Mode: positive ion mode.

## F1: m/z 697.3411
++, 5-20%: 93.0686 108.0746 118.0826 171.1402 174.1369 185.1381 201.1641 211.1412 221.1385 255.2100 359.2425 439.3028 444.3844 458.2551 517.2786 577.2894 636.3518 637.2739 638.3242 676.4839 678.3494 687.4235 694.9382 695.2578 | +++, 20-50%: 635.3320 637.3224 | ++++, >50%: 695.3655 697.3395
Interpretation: Ion formula probably C33H54NaO14+. A better scan would help confirm this. Retention time: 6.1 min.

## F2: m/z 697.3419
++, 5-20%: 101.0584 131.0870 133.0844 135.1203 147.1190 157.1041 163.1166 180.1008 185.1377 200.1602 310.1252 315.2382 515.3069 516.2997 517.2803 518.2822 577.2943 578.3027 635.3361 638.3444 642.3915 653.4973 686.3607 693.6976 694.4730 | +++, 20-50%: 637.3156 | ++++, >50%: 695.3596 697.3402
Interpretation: Ion formula probably C33H54NaO14+. A better scan would help confirm this. Retention time: 6.1 min.

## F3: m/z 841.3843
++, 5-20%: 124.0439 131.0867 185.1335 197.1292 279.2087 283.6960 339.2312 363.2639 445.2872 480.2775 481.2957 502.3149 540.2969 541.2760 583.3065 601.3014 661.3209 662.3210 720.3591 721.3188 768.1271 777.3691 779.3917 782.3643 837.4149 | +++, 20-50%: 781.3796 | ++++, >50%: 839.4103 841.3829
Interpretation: Ion formula probably C39H62NaO18+. Another ion of the same compound would help confirm this. Retention time: 6.1 min.

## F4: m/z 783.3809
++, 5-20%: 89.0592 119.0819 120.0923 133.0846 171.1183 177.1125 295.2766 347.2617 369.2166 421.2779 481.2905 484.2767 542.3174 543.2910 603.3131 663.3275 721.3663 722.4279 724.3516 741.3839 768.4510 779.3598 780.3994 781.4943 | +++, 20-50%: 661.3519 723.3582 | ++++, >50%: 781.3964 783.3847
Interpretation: Neutral losses: C2H4O2 to 723.3582, C6H12O6 to 603.3131. Small ions: 89.0592 C4H9O2+. Often a marker: 89.0592 (polyethylene glycol unit); isomers are possible. Retention time: 6.1 min.

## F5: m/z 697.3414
+, <5%: 89.0605 131.0835 133.0940 135.1127 147.1143 159.1168 [C12H15+] 161.1317 [C12H17+] 177.1130 213.1616 337.2139 397.2298 457.2623 [C20H41O11+] 515.3108 575.3162 578.3098 616.3418 617.3466 639.3200 690.4684 694.3563 694.7701 | ++, 5-20%: 255.2111 [C19H27+] 517.2764 [C27H42NaO8+] 577.2924 [C29H46NaO10+] 637.3203 638.3268 695.3581 | ++++, >50%: 697.3405 [precursor]
Interpretation: Ion formula probably C33H54NaO14+. A better scan would help confirm this. (p = 0.75). Retention time: 6.1 min.

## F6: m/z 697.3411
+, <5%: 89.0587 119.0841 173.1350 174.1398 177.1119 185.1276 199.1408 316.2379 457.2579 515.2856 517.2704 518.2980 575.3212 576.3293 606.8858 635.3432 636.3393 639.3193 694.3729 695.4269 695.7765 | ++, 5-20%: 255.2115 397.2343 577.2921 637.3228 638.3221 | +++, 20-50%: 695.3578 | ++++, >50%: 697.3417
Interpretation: Ion formula probably C33H54NaO14+. A better scan would help confirm this. Retention time: 6.1 min.

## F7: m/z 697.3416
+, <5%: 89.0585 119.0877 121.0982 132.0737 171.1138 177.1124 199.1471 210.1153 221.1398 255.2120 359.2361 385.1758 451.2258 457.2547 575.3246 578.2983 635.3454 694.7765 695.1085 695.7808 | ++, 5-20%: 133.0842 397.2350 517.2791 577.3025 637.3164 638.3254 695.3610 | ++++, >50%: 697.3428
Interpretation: Neutral losses: C2H4O2 to 637.3164. Small ions: 89.0585 C4H9O2+. Often a marker: 89.0585 (polyethylene glycol unit); isomers are possible. Retention time: 6.1 min.

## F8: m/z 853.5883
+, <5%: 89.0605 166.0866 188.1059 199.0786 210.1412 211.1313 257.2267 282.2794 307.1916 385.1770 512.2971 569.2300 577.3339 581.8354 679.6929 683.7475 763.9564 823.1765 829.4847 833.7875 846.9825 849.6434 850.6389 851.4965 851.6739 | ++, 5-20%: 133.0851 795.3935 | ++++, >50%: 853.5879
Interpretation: Ion formula probably C42H86NaO15+. Another ion of the same compound would help confirm this. Retention time: 6.1 min.

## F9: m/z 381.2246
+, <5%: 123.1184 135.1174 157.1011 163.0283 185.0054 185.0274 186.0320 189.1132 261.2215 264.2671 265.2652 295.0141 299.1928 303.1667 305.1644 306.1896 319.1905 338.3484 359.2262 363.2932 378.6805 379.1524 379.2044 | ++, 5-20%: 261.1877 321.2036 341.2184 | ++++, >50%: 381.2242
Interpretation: Ion formula probably C19H34NaO6+. A better scan would help confirm this. Retention time: 6.2 min.

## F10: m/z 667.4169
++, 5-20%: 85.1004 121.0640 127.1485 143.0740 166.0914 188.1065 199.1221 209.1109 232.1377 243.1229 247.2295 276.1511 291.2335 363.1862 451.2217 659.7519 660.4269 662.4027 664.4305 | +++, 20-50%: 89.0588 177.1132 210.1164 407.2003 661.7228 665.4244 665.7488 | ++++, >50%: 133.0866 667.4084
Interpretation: Small ions: 89.0588 C4H9O2+, 85.1004 C6H13+. Often a marker: 89.0588 (polyethylene glycol unit); isomers are possible. Retention time: 6.2 min.

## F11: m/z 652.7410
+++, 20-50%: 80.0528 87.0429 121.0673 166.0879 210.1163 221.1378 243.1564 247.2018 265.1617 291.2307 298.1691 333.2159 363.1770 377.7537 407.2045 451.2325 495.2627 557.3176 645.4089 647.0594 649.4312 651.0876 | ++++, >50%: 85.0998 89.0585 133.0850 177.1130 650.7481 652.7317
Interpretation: Small ions: 89.0585 C4H9O2+, 87.0429 C4H7O2+, 85.0998 C6H13+. Often a marker: 89.0585 (polyethylene glycol unit); isomers are possible. Retention time: 6.2 min.

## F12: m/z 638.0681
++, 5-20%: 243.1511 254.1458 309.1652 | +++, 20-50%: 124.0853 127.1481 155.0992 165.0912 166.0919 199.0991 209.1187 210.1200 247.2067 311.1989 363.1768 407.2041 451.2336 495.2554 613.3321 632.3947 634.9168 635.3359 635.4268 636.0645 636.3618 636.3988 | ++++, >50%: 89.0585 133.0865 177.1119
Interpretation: Small ions: 165.0912 C10H13O2+, 127.1481 C9H19+, 89.0585 C4H9O2+. Often a marker: 89.0585 (polyethylene glycol unit); isomers are possible. Retention time: 6.2 min.

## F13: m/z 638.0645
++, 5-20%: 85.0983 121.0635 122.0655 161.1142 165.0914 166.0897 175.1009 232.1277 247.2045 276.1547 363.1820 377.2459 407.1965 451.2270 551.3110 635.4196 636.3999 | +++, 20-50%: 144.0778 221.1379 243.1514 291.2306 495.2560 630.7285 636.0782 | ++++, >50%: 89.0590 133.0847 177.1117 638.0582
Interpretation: Small ions: 89.0590 C4H9O2+. Often a marker: 89.0590 (polyethylene glycol unit); isomers are possible. Retention time: 6.2 min.

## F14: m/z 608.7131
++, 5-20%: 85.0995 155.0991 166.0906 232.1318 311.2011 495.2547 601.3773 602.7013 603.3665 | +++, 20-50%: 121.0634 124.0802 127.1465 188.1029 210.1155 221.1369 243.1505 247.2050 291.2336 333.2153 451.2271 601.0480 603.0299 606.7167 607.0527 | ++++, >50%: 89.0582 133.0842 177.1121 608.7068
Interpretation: Small ions: 127.1465 C9H19+. Retention time: 6.2 min.

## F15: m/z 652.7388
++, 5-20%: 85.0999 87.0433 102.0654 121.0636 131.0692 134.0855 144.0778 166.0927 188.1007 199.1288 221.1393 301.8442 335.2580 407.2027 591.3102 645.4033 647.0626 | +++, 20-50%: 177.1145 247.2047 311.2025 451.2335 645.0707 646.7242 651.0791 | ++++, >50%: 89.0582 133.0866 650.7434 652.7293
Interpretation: Small ions: 102.0654 C3H8N3O+, 87.0433 C4H7O2+, 85.0999 C6H13+. Retention time: 6.2 min.

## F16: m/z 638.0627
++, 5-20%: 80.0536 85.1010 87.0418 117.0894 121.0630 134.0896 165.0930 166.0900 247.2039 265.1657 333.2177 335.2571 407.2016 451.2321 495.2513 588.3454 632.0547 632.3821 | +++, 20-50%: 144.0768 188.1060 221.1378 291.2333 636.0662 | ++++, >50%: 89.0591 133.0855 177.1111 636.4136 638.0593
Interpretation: Small ions: 133.0855 C6H13O3+, 89.0591 C4H9O2+, 85.1010 C6H13+. Often a marker: 133.0855 (polyethylene glycol unit), 89.0591 (polyethylene glycol unit); isomers are possible. Retention time: 6.2 min.

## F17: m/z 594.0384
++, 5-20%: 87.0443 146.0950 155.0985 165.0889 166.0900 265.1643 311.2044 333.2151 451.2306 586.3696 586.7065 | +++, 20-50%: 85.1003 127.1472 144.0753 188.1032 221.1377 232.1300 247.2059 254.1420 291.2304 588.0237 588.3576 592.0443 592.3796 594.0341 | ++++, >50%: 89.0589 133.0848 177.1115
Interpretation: Small ions: 146.0950 C10H12N+, 144.0753 C5H10N3O2+, 127.1472 C9H19+, 89.0589 C4H9O2+, 87.0443 C4H7O2+, 85.1003 C6H13+. Often a marker: 89.0589 (polyethylene glycol unit); isomers are possible. Retention time: 6.2 min.

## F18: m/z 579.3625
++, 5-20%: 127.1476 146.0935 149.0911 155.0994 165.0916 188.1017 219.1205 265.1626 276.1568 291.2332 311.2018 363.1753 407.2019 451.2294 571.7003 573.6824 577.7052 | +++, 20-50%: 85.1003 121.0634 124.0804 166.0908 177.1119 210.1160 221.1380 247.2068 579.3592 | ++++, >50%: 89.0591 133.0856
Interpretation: Small ions: 149.0911 C5H13N2O3+, 133.0856 C6H13O3+, 127.1476 C9H19+, 89.0591 C4H9O2+, 85.1003 C6H13+. Often a marker: 133.0856 (polyethylene glycol unit), 89.0591 (polyethylene glycol unit); isomers are possible. Retention time: 6.2 min.

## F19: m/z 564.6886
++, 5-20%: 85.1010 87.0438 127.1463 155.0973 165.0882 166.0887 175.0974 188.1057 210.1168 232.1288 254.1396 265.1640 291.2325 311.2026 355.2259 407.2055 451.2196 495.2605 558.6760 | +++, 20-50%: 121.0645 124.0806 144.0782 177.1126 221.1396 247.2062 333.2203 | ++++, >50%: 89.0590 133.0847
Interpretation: Small ions: 121.0645 C8H9O+, 89.0590 C4H9O2+, 87.0438 C4H7O2+, 85.1010 C6H13+. Often a marker: 89.0590 (polyethylene glycol unit); isomers are possible. Retention time: 6.2 min.

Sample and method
Source: Homo sapiens
Instrument: maXis impact HD
Sample: extract: 90% ethanol-water; material: stool (fecal swab); method: reverse-phase C18 LC-MS, maXis Impact HD qTOF
Study: American Gut Phase 1 - Metabolomics
MassIVE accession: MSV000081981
